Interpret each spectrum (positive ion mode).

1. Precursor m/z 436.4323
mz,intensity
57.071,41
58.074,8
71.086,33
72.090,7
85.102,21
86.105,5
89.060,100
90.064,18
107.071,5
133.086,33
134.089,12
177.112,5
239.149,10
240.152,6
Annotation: Fragments with one fitting formula: 133.086 C6H13O3+, 89.060 C4H9O2+, 85.102 C6H13+. No confident formula. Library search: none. Eluted at 43.6 min.

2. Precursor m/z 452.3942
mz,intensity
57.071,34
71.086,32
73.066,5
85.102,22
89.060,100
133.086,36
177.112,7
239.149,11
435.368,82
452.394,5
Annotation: Tentatively CCCCCCCCCCCCCCOCCOCCOCCOCCOCCO or a related isomer (C24H50O6, [M+NH4]+). Likely class: Organooxygen compounds. Estimated probability 0.54. Eluted at 43.6 min.
Structure candidates for C24H50O6 [M+NH4]+, most likely first: 54% CCCCCCCCCCCCCCOCCOCCOCCOCCOCCO; 46% none of these
Assigned peaks: 452.394 C24H54NO6+ precursor; 85.102 C6H13+; 73.066 C4H9O+; 71.086 C5H11+; 57.071 C4H9+

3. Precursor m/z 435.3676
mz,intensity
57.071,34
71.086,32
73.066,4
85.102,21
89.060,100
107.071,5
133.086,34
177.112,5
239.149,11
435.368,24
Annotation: Tentatively CCCCCCCCCCCCCCOCCOCCOCCOCCOCCO or a related isomer (C24H50O6, [M+H]+). Likely class: Organooxygen compounds. Estimated probability 0.54. Eluted at 43.7 min.
Structure candidates for C24H50O6 [M+H]+, most likely first: 54% CCCCCCCCCCCCCCOCCOCCOCCOCCOCCO; 46% none of these
Assigned peaks: 435.368 C24H51O6+ precursor; 107.071 C4H11O3+; 85.102 C6H13+; 73.066 C4H9O+; 71.086 C5H11+; 57.071 C4H9+

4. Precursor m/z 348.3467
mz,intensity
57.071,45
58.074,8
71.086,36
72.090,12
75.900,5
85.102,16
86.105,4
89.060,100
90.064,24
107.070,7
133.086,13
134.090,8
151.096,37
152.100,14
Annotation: Fragments with one fitting formula: 133.086 C6H13O3+, 107.070 C4H11O3+, 89.060 C4H9O2+, 85.102 C6H13+, 71.086 C5H11+. No confident formula. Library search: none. Eluted at 44.0 min.

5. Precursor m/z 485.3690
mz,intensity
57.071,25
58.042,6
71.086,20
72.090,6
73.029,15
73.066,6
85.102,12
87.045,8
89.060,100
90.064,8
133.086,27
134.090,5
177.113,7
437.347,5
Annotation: Best ion formula, uncertain: C25H49N4O5+. This spectrum alone may not be enough to confirm it. Estimated probability 0.68. Eluted at 44.2 min.
Structure candidates for C25H48N4O5 [M+H]+, most likely first: 13% COC(=O)CCCCCNC(=O)CCCCCNC(=O)CCCCCNC(=O)CCCCCN (in silico); 87% none of these
Assigned peaks: 87.045 C4H7O2+; 85.102 C6H13+; 73.066 C4H9O+; 73.029 C3H5O2+; 71.086 C5H11+; 57.071 C4H9+

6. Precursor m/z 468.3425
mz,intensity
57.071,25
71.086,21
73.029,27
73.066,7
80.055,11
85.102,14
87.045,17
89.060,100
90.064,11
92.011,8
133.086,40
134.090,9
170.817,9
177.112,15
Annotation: Fragments with one fitting formula: 133.086 C6H13O3+, 89.060 C4H9O2+, 87.045 C4H7O2+, 85.102 C6H13+, 73.029 C3H5O2+, 71.086 C5H11+. Ranked ion formulas (unconfirmed): C25H46N3O5+, score 0.17. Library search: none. Eluted at 44.3 min.

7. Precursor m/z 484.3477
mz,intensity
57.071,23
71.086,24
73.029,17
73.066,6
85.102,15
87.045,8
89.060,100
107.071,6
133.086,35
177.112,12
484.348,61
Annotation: Ranked ion formulas (unconfirmed): C23H50NO9+, score 0.54. Assuming C23H50NO9+: assigned ions: 177.112 C8H17O4+, 133.086 C6H13O3+, 107.071 C4H11O3+, 89.060 C4H9O2+, 87.045 C4H7O2+, 85.102 C6H13+, 73.066 C4H9O+, 73.029 C3H5O2+, 71.086 C5H11+, 57.071 C4H9+. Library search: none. Eluted at 44.3 min.

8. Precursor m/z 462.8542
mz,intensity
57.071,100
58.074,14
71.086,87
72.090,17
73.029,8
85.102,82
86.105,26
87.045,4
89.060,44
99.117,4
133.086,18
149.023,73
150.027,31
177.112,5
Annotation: Fragments with one fitting formula: 133.086 C6H13O3+, 89.060 C4H9O2+, 85.102 C6H13+. No confident formula. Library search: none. Eluted at 44.4 min.

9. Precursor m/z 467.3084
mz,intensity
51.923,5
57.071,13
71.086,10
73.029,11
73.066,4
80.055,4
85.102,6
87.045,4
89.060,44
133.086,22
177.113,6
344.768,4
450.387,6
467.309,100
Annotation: Fragments with one fitting formula: 133.086 C6H13O3+, 89.060 C4H9O2+, 87.045 C4H7O2+, 85.102 C6H13+. No confident formula. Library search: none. Eluted at 44.4 min.

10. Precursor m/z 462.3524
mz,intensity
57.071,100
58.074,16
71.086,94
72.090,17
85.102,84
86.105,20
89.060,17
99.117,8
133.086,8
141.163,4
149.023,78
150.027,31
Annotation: Fragments with one fitting formula: 99.117 C7H15+, 89.060 C4H9O2+, 85.102 C6H13+. No confident formula. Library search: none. Eluted at 44.4 min.

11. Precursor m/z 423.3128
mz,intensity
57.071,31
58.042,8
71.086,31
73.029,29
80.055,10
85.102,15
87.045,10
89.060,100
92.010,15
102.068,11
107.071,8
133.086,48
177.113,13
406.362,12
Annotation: Fragments with one fitting formula: 89.060 C4H9O2+, 87.045 C4H7O2+, 85.102 C6H13+, 73.029 C3H5O2+. No confident formula. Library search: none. Eluted at 44.7 min.

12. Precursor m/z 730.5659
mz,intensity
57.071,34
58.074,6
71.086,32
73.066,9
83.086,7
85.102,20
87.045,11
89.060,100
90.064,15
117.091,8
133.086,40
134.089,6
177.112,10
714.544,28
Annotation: Tentatively CCCCCCCCCCCCCCCOCCOCCOCCOCCOCCOCCOCCOCCOCCOCCOCCO or a related isomer (C37H76O12, [M+NH4]+). Likely class: Organooxygen compounds. Estimated probability 0.51. Eluted at 45.1 min.
Structure candidates for C37H76O12 [M+NH4]+, most likely first: 51% CCCCCCCCCCCCCCCOCCOCCOCCOCCOCCOCCOCCOCCOCCOCCOCCO; 49% none of these
Assigned peaks: 177.112 C8H17O4+; 133.086 C6H13O3+; 117.091 C6H13O2+; 89.060 C4H9O2+; 87.045 C4H7O2+; 85.102 C6H13+; 83.086 C6H11+; 73.066 C4H9O+; 71.086 C5H11+; 57.071 C4H9+

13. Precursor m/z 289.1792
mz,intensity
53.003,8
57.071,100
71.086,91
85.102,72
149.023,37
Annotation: Fragments with one fitting formula: 85.102 C6H13+, 71.086 C5H11+. No confident formula. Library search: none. Eluted at 45.1 min.

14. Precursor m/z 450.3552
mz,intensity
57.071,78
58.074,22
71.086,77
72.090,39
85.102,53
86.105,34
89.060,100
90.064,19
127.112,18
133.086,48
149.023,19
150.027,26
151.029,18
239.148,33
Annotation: Fragments with one fitting formula: 133.086 C6H13O3+, 127.112 C8H15O+, 89.060 C4H9O2+, 85.102 C6H13+, 71.086 C5H11+. No confident formula. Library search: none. Eluted at 45.1 min.

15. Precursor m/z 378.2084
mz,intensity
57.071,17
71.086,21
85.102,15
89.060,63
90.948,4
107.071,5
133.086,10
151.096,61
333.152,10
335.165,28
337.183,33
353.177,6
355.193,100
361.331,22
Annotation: Precursor loses C2H7N to 333.152. Fragments with one fitting formula: 133.086 C6H13O3+, 89.060 C4H9O2+, 85.102 C6H13+. No confident formula. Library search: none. Eluted at 45.2 min.

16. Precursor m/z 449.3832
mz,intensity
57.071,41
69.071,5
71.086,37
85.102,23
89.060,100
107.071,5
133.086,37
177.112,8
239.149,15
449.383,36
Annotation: Tentatively CCCCCCCCCCCCCCCOCCOCCOCCOCCOCCO or a related isomer (C25H52O6, [M+H]+). Likely class: Organooxygen compounds. Estimated probability 0.54. Eluted at 45.8 min.
Structure candidates for C25H52O6 [M+H]+, most likely first: 54% CCCCCCCCCCCCCCCOCCOCCOCCOCCOCCO; 46% none of these
Assigned peaks: 449.383 C25H53O6+ precursor; 239.149 C10H23O6+; 107.071 C4H11O3+; 85.102 C6H13+; 71.086 C5H11+; 69.071 C5H9+; 57.071 C4H9+

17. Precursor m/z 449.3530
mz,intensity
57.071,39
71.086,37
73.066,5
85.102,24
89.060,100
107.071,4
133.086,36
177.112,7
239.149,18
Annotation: Fragments with one fitting formula: 133.086 C6H13O3+, 89.060 C4H9O2+, 85.102 C6H13+. No confident formula. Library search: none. Eluted at 45.8 min.

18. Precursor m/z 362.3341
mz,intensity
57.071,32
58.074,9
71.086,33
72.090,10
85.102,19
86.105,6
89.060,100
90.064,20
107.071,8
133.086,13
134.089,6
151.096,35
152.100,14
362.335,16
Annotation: Likely formula C21H44O4 ([M+H]+, ion C21H45O4+). The selected precursor is its M+1 isotope peak. Estimated probability 0.78. Eluted at 46.0 min.

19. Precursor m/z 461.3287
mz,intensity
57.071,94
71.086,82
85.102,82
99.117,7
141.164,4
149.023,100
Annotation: Fragments with one fitting formula: 99.117 C7H15+, 85.102 C6H13+. No confident formula. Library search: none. Eluted at 46.2 min.

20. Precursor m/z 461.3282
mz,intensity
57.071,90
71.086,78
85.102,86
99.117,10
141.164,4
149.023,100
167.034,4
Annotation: Fragments with one fitting formula: 99.117 C7H15+, 85.102 C6H13+. No confident formula. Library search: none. Eluted at 46.6 min.

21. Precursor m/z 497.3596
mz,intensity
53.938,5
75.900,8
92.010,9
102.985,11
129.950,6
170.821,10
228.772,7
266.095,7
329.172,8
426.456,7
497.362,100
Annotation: Composition C30H50NaO4+; not identified further. This ion alone may not settle the call. Eluted at 46.7 min.

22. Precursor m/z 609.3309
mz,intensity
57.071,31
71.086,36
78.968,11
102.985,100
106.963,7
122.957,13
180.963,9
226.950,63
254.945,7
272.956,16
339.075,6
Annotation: Best ion formula, uncertain: C30H57O6S3+. Estimated probability 0.57. Eluted at 46.9 min.
Assigned peaks: 180.963 C4H5O4S2+; 122.957 C2H3O2S2+; 106.963 C2H3OS2+; 102.985 C3H3O2S+; 78.968 CH3S2+; 71.086 C5H11+; 57.071 C4H9+

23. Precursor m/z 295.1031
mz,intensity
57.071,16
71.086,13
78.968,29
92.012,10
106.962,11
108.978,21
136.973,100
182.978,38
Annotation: Likely formula C12H22O4S2 ([M+H]+, ion C12H23O4S2+). Likely class: Carboxylic acids and derivatives. Estimated probability 0.81. Eluted at 47.3 min.
Assigned peaks: 182.978 C4H7O4S2+; 136.973 C3H5O2S2+; 108.978 C2H5OS2+; 106.962 C2H3OS2+; 78.968 CH3S2+; 71.086 C5H11+; 57.071 C4H9+

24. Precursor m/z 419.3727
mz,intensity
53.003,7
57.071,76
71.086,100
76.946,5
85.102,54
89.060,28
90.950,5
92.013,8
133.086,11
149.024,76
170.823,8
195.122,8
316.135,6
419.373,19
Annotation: Best ion formula, uncertain: C24H51O5+. Estimated probability 0.65. Eluted at 48.0 min.
Structure candidates for C24H50O5 [M+H]+, most likely first: 49% 2-[2-[2-(2-hexadecoxyethoxy)ethoxy]ethoxy]ethanol, CCCCCCCCCCCCCCCCOCCOCCOCCOCCO; 51% none of these
Assigned peaks: 419.373 C24H51O5+ precursor; 85.102 C6H13+; 71.086 C5H11+; 57.071 C4H9+; 53.003 C3HO+

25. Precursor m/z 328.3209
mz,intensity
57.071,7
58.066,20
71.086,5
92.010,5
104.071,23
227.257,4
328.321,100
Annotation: Likely carboxymethyl-hexadecyl-dimethylazanium, CCCCCCCCCCCCCCCC[N+](C)(C)CC(=O)[O-] or a close isomer (C20H41NO2, [M+H]+). Estimated probability 0.80. Eluted at 48.1 min.
Structure candidates for C20H41NO2 [M+H]+, most likely first: 80% carboxymethyl-hexadecyl-dimethylazanium, CCCCCCCCCCCCCCCC[N+](C)(C)CC(=O)[O-]; 20% none of these
Assigned peaks: 328.321 C20H42NO2+ precursor; 104.071 C4H10NO2+; 71.086 C5H11+; 58.066 C3H8N+; 57.071 C4H9+

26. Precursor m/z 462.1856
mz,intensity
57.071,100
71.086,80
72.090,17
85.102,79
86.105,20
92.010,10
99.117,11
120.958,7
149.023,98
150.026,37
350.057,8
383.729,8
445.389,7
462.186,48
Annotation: Fragments with one fitting formula: 149.023 C8H5O3+, 99.117 C7H15+, 85.102 C6H13+. No confident formula. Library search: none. Eluted at 48.3 min.

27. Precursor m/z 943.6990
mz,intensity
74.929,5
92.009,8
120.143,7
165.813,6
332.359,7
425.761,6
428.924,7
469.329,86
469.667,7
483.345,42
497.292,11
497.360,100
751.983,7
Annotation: Best ion formula, uncertain: C58H96NaO8+. Eluted at 48.5 min.

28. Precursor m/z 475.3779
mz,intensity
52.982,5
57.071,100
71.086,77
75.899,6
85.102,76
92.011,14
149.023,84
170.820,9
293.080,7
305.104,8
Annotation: Likely formula C30H50O4 ([M+H]+, ion C30H51O4+). Likely class: Benzene and substituted derivatives. Estimated probability 0.87. Eluted at 49.6 min.
Structure candidates for C30H50O4 [M+H]+, most likely first: 15% bis(9-methyldecyl) benzene-1,2-dicarboxylate, CC(C)CCCCCCCCOC(=O)c1ccccc1C(=O)OCCCCCCCCC(C)C; 7% Diundecyl phthalate, CCCCCCCCCCCOC(=O)c1ccccc1C(=O)OCCCCCCCCCCC; 5% bis(3,7,7-trimethyloctyl) benzene-1,2-dicarboxylate, CC(CCCC(C)(C)C)CCOC(=O)c1ccccc1C(=O)OCCC(C)CCCC(C)(C)C; 73% none of these
Assigned peaks: 149.023 C8H5O3+; 85.102 C6H13+; 71.086 C5H11+; 57.071 C4H9+

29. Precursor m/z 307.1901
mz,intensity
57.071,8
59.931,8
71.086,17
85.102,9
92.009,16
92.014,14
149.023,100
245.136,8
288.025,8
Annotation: Ranked ion formulas (unconfirmed): C18H27O4+, score 0.67. If right, neutral C18H26O4, [M+H]+. Assuming C18H27O4+: fragments: 149.023 C8H5O3+, 85.102 C6H13+, 71.086 C5H11+, 57.071 C4H9+. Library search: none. Eluted at 51.4 min.

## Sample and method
Mass spectrometer: Q Exactive
Material: sewage sludge
Method: iterative inclusion list acquisition
Study: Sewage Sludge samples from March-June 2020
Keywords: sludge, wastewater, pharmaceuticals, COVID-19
